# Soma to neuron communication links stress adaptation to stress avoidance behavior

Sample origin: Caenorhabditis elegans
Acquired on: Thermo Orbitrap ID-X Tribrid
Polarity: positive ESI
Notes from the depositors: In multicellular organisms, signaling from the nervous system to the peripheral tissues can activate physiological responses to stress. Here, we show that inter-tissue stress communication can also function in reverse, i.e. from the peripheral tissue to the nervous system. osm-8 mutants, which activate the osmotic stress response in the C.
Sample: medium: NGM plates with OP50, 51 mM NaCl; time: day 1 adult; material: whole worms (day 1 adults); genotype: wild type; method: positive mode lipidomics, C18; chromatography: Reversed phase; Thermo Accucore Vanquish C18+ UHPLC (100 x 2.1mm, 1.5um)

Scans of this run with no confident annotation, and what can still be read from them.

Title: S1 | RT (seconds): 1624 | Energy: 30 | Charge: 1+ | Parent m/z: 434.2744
59.060:69%
74.096:100% (C4H12N+)
88.112:92% (C5H14N+)
123.081:52% (C8H11O+)
Result: Ion formula probably C21H40NO8+. This ion alone may not settle the call. Confidence 0.69. The spectrum may be mixed.

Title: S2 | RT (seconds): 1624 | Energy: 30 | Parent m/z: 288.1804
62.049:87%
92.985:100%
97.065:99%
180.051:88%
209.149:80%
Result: Ion formula probably C14H26NO5+. A better scan would help confirm this. Much of the strong signal is not assigned to this ion.

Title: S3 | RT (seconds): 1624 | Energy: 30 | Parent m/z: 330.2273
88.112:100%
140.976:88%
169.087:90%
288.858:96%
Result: Ion formula probably C17H32NO5+. The spectrum may be mixed.
